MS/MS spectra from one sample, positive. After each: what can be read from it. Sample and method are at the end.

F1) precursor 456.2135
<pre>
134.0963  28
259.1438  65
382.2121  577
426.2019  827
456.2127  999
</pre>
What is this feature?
Best ion formula, uncertain: C24H30N3O6+. This scan alone may not settle the call. (p = 0.82). RT = 4.8 min.
Peak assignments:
456.2127 precursor
426.2019 C23H28N3O5+
382.2121 C22H28N3O3+
259.1438 C15H19N2O2+

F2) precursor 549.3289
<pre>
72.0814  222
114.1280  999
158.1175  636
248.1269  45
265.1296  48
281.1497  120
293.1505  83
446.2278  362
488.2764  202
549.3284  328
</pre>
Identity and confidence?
Small ions: 114.1280 C7H16N+, 72.0814 C4H10N+. No formula scored well. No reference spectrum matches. RT = 4.8 min

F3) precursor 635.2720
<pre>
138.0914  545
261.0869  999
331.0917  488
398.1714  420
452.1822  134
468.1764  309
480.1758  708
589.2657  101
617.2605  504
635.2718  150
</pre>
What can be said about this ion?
Likely formula C33H38N4O9 ([M+H]+, ion C33H39N4O9+). (p = 0.86). RT = 4.8 min.
Peak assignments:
635.2718 precursor
617.2605 C33H37N4O8+
589.2657 C32H37N4O7+
480.1758 C25H26N3O7+
468.1764 C24H26N3O7+
452.1822 C24H26N3O6+
398.1714 C21H24N3O5+
331.0917 C16H15N2O6+
261.0869 C13H13N2O4+
138.0914 C8H12NO+

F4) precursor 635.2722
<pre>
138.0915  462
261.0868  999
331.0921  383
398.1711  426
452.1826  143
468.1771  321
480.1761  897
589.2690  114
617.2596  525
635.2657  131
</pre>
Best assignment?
Likely formula C33H38N4O9 ([M+H]+, ion C33H39N4O9+). (p = 0.86). RT = 4.8 min.
Peak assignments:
635.2657 precursor
617.2596 C33H37N4O8+
589.2690 C32H37N4O7+
480.1761 C25H26N3O7+
468.1771 C24H26N3O7+
452.1826 C24H26N3O6+
398.1711 C21H24N3O5+
331.0921 C16H15N2O6+
261.0868 C13H13N2O4+
138.0915 C8H12NO+

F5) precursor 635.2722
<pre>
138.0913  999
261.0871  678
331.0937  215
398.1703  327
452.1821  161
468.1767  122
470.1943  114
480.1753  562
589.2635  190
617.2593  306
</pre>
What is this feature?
Likely formula C33H38N4O9 ([M+H]+, ion C33H39N4O9+). (p = 0.86). RT = 4.8 min.
Peak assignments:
617.2593 C33H37N4O8+
589.2635 C32H37N4O7+
480.1753 C25H26N3O7+
468.1767 C24H26N3O7+
452.1821 C24H26N3O6+
398.1703 C21H24N3O5+
331.0937 C16H15N2O6+
261.0871 C13H13N2O4+
138.0913 C8H12NO+

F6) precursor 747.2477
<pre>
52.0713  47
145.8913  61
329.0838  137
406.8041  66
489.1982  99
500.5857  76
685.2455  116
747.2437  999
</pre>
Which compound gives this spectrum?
Best ion formula, uncertain: C34H44NaO17+. (p = 0.51). RT = 4.9 min.
Peak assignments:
747.2437 precursor
685.2455 C33H42NaO14+
489.1982 C22H33O12+
329.0838 C12H18NaO9+

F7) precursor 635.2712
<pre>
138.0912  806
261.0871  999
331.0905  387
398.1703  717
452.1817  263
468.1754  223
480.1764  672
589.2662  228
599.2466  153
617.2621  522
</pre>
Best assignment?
Likely formula C33H38N4O9 ([M+H]+, ion C33H39N4O9+). (p = 0.85). RT = 4.9 min.
Peak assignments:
617.2621 C33H37N4O8+
589.2662 C32H37N4O7+
480.1764 C25H26N3O7+
468.1754 C24H26N3O7+
452.1817 C24H26N3O6+
398.1703 C21H24N3O5+
261.0871 C13H13N2O4+
138.0912 C8H12NO+

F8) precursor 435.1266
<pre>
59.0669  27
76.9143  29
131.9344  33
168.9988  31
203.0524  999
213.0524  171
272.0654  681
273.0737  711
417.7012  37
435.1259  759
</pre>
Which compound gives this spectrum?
Likely Cnidioside B methyl ester, COC(=O)CCc1cc2ccoc2c(OC)c1OC1OC(CO)C(O)C(O)C1O or a close isomer (C19H24O10, [M+Na]+). Likely class: Organooxygen compounds. (p = 0.72). RT = 4.9 min.
Ranked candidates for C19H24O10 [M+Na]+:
13% Cnidioside B methyl ester, COC(=O)CCc1cc2ccoc2c(OC)c1OC1OC(CO)C(O)C(O)C1O
87% not listed
Peak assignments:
435.1259 precursor
273.0737 C13H14NaO5+
272.0654 C13H13NaO5+•
213.0524 C11H10NaO3+
203.0524 C6H12NaO6+

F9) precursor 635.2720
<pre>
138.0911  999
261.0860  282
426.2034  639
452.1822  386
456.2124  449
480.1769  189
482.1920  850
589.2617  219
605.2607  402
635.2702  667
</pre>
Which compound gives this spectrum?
Likely formula C33H38N4O9 ([M+H]+, ion C33H39N4O9+). Likely class: Tetrapyrroles and derivatives. This scan alone may not settle the call. (p = 0.86). RT = 4.9 min.
Peak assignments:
635.2702 precursor
605.2607 C32H37N4O8+
482.1920 C25H28N3O7+
480.1769 C25H26N3O7+
456.2124 C24H30N3O6+
452.1822 C24H26N3O6+
426.2034 C23H28N3O5+
261.0860 C13H13N2O4+
138.0911 C8H12NO+

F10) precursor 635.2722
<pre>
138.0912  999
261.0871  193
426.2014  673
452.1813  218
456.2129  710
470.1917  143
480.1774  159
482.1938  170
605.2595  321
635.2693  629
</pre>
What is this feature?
Likely formula C33H38N4O9 ([M+H]+, ion C33H39N4O9+). Likely class: Tetrapyrroles and derivatives. This scan alone may not settle the call. (p = 0.86). RT = 5.0 min.
Peak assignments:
635.2693 precursor
605.2595 C32H37N4O8+
482.1938 C25H28N3O7+
480.1774 C25H26N3O7+
470.1917 C24H28N3O7+
456.2129 C24H30N3O6+
452.1813 C24H26N3O6+
426.2014 C23H28N3O5+
261.0871 C13H13N2O4+
138.0912 C8H12NO+

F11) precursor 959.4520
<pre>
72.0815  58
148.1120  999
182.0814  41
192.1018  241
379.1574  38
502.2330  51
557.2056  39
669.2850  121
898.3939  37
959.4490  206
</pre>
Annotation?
Small ions: 148.1120 C10H14N+, 72.0815 C4H10N+. No formula scored well. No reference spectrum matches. RT = 5.0 min

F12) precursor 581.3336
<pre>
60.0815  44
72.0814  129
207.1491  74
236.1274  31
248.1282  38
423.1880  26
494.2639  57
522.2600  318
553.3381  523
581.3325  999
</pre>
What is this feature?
Best ion formula, uncertain: C30H46N4NaO6+. This ion alone may not settle the call. (p = 0.57). RT = 5.0 min.
Peak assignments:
581.3325 precursor
553.3381 C29H46N4NaO5+
522.2600 C27H37N3NaO6+
423.1880 C22H28N2NaO5+
248.1282 C14H18NO3+
236.1274 C13H18NO3+
207.1491 C12H19N2O+
72.0814 C4H10N+
60.0815 C3H10N+

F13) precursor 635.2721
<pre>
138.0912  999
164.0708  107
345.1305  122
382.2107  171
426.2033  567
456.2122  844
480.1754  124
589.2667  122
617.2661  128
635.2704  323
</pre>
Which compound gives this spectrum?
Likely formula C33H38N4O9 ([M+H]+, ion C33H39N4O9+). This scan alone may not settle the call. (p = 0.86). RT = 5.1 min.
Peak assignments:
635.2704 precursor
589.2667 C32H37N4O7+
480.1754 C25H26N3O7+
456.2122 C24H30N3O6+
426.2033 C23H28N3O5+
382.2107 C19H30N2O6+•
345.1305 C14H21N2O8+
164.0708 C9H10NO2+
138.0912 C8H12NO+

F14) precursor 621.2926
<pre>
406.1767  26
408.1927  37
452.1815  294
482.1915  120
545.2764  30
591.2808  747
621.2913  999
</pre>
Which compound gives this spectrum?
Likely formula C32H44O12 ([M+H]+, ion C32H45O12+). Likely class: Steroids and steroid derivatives. This scan alone may not settle the call. (p = 0.83). RT = 5.1 min.
Ranked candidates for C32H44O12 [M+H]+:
7% Lanceotoxin A, CC(=O)OC12CCC3C(CCC4(C)C(c5ccc(=O)oc5)CCC34O)C1(C=O)CCC(OC(=O)C(O)C(O)C(O)C(C)O)C2
4% CC(=O)OC1C(O)C(CO)OC(OC2CCC3(C=O)C4CCC5(C)C(c6ccc(=O)oc6)CCC5(O)C4CCC3(O)C2)C1O (in silico)
89% not listed
Peak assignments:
621.2913 precursor
591.2808 C31H43O11+
545.2764 C30H41O9+

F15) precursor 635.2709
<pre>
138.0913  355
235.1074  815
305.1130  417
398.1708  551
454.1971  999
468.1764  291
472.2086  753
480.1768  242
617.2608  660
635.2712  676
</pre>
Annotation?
Best ion formula, uncertain: C33H39N4O9+. This scan alone may not settle the call. (p = 0.72). RT = 5.1 min.
Peak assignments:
635.2712 precursor
617.2608 C33H37N4O8+
480.1768 C25H26N3O7+
472.2086 C24H30N3O7+
468.1764 C24H26N3O7+
454.1971 C24H28N3O6+
398.1708 C21H24N3O5+
305.1130 C15H17N2O5+
235.1074 C12H15N2O3+
138.0913 C8H12NO+

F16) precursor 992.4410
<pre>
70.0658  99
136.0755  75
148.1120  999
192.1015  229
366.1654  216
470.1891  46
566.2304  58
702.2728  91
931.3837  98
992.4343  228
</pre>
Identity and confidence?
Small ions: 148.1120 C10H14N+, 70.0658 C4H8N+. No formula scored well. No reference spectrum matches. RT = 5.1 min

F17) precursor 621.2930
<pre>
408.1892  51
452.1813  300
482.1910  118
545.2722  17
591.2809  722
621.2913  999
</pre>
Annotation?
Likely formula C32H44O12 ([M+H]+, ion C32H45O12+). Likely class: Steroids and steroid derivatives. This scan alone may not settle the call. (p = 0.83). RT = 5.1 min.
Ranked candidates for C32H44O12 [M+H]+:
7% Lanceotoxin A, CC(=O)OC12CCC3C(CCC4(C)C(c5ccc(=O)oc5)CCC34O)C1(C=O)CCC(OC(=O)C(O)C(O)C(O)C(C)O)C2
4% CC(=O)OC1C(O)C(CO)OC(OC2CCC3(C=O)C4CCC5(C)C(c6ccc(=O)oc6)CCC5(O)C4CCC3(O)C2)C1O (in silico)
89% not listed
Peak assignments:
621.2913 precursor
591.2809 C31H43O11+

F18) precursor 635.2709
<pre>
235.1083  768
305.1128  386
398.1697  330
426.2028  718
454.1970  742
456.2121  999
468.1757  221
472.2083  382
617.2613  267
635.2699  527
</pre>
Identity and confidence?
Best ion formula, uncertain: C33H39N4O9+. This scan alone may not settle the call. (p = 0.72). RT = 5.1 min.
Peak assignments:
635.2699 precursor
617.2613 C33H37N4O8+
472.2083 C24H30N3O7+
468.1757 C24H26N3O7+
456.2121 C24H30N3O6+
454.1970 C24H28N3O6+
426.2028 C23H28N3O5+
398.1697 C21H24N3O5+
305.1128 C15H17N2O5+
235.1083 C12H15N2O3+

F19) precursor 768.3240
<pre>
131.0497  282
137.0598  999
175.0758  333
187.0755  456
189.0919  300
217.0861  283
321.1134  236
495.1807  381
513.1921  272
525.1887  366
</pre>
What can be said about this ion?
Tentatively COc1cc(CC2(O)COC(c3cc(OC)c(O)c(-c4cc(CC5(O)COC(c6ccc(O)c(OC)c6)C5CO)cc(OC)c4O)c3)C2CO)ccc1O or a related isomer (C40H46O14, [M+NH4]+). (p = 0.51). RT = 5.1 min.
Peak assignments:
513.1921 C31H29O7+
321.1134 C20H17O4+
217.0861 C13H13O3+
189.0919 C12H13O2+
187.0755 C12H11O2+
175.0758 C11H11O2+
137.0598 C8H9O2+
131.0497 C9H7O+

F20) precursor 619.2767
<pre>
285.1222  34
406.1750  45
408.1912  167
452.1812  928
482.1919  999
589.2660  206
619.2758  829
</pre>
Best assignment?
Likely formula C33H38N4O8 ([M+H]+, ion C33H39N4O8+). (p = 0.75). RT = 5.1 min.
Peak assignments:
619.2758 precursor
589.2660 C32H37N4O7+
482.1919 C25H28N3O7+
452.1812 C24H26N3O6+
408.1912 C23H26N3O4+
406.1750 C23H24N3O4+

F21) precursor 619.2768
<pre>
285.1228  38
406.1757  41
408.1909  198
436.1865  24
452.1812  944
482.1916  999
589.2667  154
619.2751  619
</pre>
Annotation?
Likely formula C33H38N4O8 ([M+H]+, ion C33H39N4O8+). (p = 0.75). RT = 5.2 min.
Peak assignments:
619.2751 precursor
589.2667 C32H37N4O7+
482.1916 C25H28N3O7+
452.1812 C24H26N3O6+
408.1909 C23H26N3O4+
406.1757 C23H24N3O4+

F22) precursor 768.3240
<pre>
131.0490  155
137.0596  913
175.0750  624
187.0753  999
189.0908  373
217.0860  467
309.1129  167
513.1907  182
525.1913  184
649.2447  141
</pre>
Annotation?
Tentatively COc1cc(CC2(O)COC(c3cc(OC)c(O)c(-c4cc(CC5(O)COC(c6ccc(O)c(OC)c6)C5CO)cc(OC)c4O)c3)C2CO)ccc1O or a related isomer (C40H46O14, [M+NH4]+). (p = 0.51). RT = 5.2 min.
Peak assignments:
649.2447 C39H37O9+
513.1907 C31H29O7+
309.1129 C19H17O4+
217.0860 C13H13O3+
189.0908 C12H13O2+
187.0753 C12H11O2+
175.0750 C11H11O2+
137.0596 C8H9O2+
131.0490 C9H7O+

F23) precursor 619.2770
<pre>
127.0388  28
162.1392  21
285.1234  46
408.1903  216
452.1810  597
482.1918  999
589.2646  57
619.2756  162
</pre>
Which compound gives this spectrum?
Likely formula C33H38N4O8 ([M+H]+, ion C33H39N4O8+). (p = 0.75). RT = 5.2 min.
Peak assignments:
619.2756 precursor
589.2646 C32H37N4O7+
482.1918 C25H28N3O7+
452.1810 C24H26N3O6+
285.1234 C16H17N2O3+

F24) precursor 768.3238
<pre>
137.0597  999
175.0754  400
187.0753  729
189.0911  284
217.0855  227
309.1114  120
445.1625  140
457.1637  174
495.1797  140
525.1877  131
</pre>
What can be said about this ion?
Tentatively COc1cc(CC2(O)COC(c3cc(OC)c(O)c(-c4cc(CC5(O)COC(c6ccc(O)c(OC)c6)C5CO)cc(OC)c4O)c3)C2CO)ccc1O or a related isomer (C40H46O14, [M+NH4]+). (p = 0.52). RT = 5.2 min.
Peak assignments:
457.1637 C28H25O6+
309.1114 C19H17O4+
217.0855 C13H13O3+
189.0911 C12H13O2+
187.0753 C12H11O2+
175.0754 C11H11O2+
137.0597 C8H9O2+

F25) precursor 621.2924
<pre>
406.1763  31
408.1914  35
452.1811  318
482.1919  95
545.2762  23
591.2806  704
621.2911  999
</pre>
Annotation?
Best ion formula, uncertain: C32H45O12+. This scan alone may not settle the call. (p = 0.75). RT = 5.2 min.
Peak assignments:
621.2911 precursor
591.2806 C31H43O11+

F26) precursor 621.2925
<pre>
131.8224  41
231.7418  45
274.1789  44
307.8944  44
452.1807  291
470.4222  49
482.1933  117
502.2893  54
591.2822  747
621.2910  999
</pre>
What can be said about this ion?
Best ion formula, uncertain: C32H45O12+. This scan alone may not settle the call. (p = 0.63). RT = 5.2 min.
Peak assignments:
621.2910 precursor
591.2822 C31H43O11+

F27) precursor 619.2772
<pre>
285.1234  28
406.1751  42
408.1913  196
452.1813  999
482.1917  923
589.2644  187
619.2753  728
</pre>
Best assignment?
Likely formula C33H38N4O8 ([M+H]+, ion C33H39N4O8+). (p = 0.75). RT = 5.2 min.
Peak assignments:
619.2753 precursor
589.2644 C32H37N4O7+
482.1917 C25H28N3O7+
452.1813 C24H26N3O6+
408.1913 C23H26N3O4+
406.1751 C23H24N3O4+

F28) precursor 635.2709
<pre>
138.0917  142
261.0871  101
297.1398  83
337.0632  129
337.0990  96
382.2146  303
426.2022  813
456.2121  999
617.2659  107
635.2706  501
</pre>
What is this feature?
Best ion formula, uncertain: C33H39N4O9+. This scan alone may not settle the call. (p = 0.77). RT = 5.2 min.
Peak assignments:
635.2706 precursor
456.2121 C24H30N3O6+
426.2022 C23H28N3O5+
261.0871 C13H13N2O4+
138.0917 C8H12NO+

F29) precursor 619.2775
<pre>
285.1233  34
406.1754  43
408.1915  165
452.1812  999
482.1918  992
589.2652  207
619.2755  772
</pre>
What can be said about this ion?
Likely formula C33H38N4O8 ([M+H]+, ion C33H39N4O8+). (p = 0.75). RT = 5.2 min.
Peak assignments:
619.2755 precursor
589.2652 C32H37N4O7+
482.1918 C25H28N3O7+
452.1812 C24H26N3O6+
408.1915 C23H26N3O4+
406.1754 C23H24N3O4+

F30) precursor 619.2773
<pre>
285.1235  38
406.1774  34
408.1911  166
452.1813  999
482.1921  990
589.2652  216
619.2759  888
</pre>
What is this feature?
Likely formula C33H38N4O8 ([M+H]+, ion C33H39N4O8+). (p = 0.75). RT = 5.2 min.
Peak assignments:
619.2759 precursor
589.2652 C32H37N4O7+
482.1921 C25H28N3O7+
452.1813 C24H26N3O6+
408.1911 C23H26N3O4+

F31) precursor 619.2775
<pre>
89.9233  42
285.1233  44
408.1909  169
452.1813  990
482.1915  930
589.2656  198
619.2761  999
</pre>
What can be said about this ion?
Likely formula C33H38N4O8 ([M+H]+, ion C33H39N4O8+). (p = 0.75). RT = 5.3 min.
Peak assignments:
619.2761 precursor
589.2656 C32H37N4O7+
482.1915 C25H28N3O7+
452.1813 C24H26N3O6+
408.1909 C23H26N3O4+
285.1233 C16H17N2O3+

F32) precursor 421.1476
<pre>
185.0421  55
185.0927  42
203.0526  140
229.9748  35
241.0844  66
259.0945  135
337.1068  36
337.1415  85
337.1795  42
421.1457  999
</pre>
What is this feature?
Likely formula C19H26O9 ([M+Na]+, ion C19H26NaO9+). (p = 0.70). RT = 5.3 min.
Ranked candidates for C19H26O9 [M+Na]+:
5% CC(=O)c1ccc2c(c1)C(OC1OC(CO)C(O)C(O)C1O)C(O)C(C)CO2
5% CC(=O)c1cc2c(cc1O)OC(C(C)(C)OC1OC(CO)C(O)C(O)C1O)C2 (in silico)
90% not listed
Peak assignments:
421.1457 precursor
259.0945 C13H16NaO4+
241.0844 C13H14NaO3+
203.0526 C6H12NaO6+
185.0421 C6H10NaO5+

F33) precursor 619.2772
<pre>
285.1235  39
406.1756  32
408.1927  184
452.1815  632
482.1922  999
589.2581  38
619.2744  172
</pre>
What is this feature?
Likely formula C33H38N4O8 ([M+H]+, ion C33H39N4O8+). (p = 0.75). RT = 5.3 min.
Peak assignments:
619.2744 precursor
482.1922 C25H28N3O7+
452.1815 C24H26N3O6+
408.1927 C23H26N3O4+

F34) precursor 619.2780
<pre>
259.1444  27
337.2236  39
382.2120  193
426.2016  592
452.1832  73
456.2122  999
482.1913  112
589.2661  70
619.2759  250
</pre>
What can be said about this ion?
Best ion formula, uncertain: C33H39N4O8+. This scan alone may not settle the call. (p = 0.67). RT = 5.4 min.
Peak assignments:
619.2759 precursor
589.2661 C32H37N4O7+
482.1913 C25H28N3O7+
456.2122 C24H30N3O6+
452.1832 C24H26N3O6+
426.2016 C23H28N3O5+
382.2120 C22H28N3O3+

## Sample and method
Organism: Zamia pumila
Acquired on: Orbitrap Fusion
Run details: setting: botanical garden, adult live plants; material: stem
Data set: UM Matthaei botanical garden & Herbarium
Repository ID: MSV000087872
